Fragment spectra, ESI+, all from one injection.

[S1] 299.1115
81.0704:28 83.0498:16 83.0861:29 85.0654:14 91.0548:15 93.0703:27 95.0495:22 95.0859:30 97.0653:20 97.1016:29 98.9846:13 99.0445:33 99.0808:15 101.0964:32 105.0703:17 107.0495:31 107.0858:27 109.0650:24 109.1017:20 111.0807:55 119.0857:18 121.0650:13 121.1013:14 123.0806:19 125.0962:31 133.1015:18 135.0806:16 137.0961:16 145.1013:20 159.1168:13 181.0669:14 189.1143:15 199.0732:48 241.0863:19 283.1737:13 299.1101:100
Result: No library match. Formula: undetermined. Mass differences fit C6H8O6 to 123.0806. Small ions: 159.1168 C12H15+, 145.1013 C11H13+, 137.0961 C9H13O+, 133.1015 C10H13+, 125.0962 C8H13O+, 123.0806 C8H11O+, 121.1013 C9H13+, 121.0650 C8H9O+, 119.0857 C9H11+, 111.0807 C7H11O+, 109.1017 C8H13+, 109.0650 C7H9O+, 107.0858 C8H11+, 107.0495 C7H7O+, 105.0703 C8H9+, 101.0964 C6H13O+, 99.0808 C6H11O+, 99.0445 C5H7O2+, 97.1016 C7H13+, 97.0653 C6H9O+, 95.0859 C7H11+, 95.0495 C6H7O+, 93.0703 C7H9+, 91.0548 C7H7+, 85.0654 C5H9O+, 83.0861 C6H11+, 83.0498 C5H7O+, 81.0704 C6H9+. tR 3.5 min.

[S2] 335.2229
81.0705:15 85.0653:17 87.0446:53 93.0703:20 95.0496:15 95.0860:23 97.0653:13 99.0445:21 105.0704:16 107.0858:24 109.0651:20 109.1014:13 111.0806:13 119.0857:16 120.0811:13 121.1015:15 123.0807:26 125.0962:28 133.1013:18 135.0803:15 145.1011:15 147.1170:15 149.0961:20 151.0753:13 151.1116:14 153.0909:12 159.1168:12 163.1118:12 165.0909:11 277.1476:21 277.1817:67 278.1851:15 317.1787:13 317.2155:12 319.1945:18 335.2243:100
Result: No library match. Formula: undetermined. Small ions: 163.1118 C11H15O+, 159.1168 C12H15+, 149.0961 C10H13O+, 147.1170 C11H15+, 145.1011 C11H13+, 133.1013 C10H13+, 125.0962 C8H13O+, 123.0807 C8H11O+, 121.1015 C9H13+, 120.0811 C8H10N+, 119.0857 C9H11+, 111.0806 C7H11O+, 109.1014 C8H13+, 109.0651 C7H9O+, 107.0858 C8H11+, 105.0704 C8H9+, 99.0445 C5H7O2+, 97.0653 C6H9O+, 95.0860 C7H11+, 95.0496 C6H7O+, 93.0703 C7H9+, 87.0446 C4H7O2+, 85.0653 C5H9O+, 81.0705 C6H9+. tR 3.5 min.

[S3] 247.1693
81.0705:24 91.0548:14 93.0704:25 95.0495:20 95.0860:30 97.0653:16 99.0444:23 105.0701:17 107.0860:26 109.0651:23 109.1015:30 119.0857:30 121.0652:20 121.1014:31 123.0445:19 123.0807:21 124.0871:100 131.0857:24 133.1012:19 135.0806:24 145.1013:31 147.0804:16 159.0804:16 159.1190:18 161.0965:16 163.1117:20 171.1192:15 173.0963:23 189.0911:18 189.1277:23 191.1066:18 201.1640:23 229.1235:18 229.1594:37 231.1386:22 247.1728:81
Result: Possibly a dimer of the ion at 124.0871. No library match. Formula: undetermined. Mass differences fit H2O to 229.1594, CH2O2 to 201.1640, C4H8 to 191.1066. Small ions: 145.1013 C11H13+, 133.1012 C10H13+, 131.0857 C10H11+, 123.0807 C8H11O+, 123.0445 C7H7O2+, 121.1014 C9H13+, 121.0652 C8H9O+, 119.0857 C9H11+, 109.1015 C8H13+, 109.0651 C7H9O+, 107.0860 C8H11+, 105.0701 C8H9+, 99.0444 C5H7O2+, 97.0653 C6H9O+, 95.0860 C7H11+, 95.0495 C6H7O+, 93.0704 C7H9+, 91.0548 C7H7+, 81.0705 C6H9+. tR 3.5 min.

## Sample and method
Source given for the study: environmental samples
Mass spectrometer: Q Exactive
Preparation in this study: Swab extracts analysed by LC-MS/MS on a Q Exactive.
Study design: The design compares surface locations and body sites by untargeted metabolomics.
Run details: material: car surface swab; area: Driver
Project: MS Human habitat Group 3
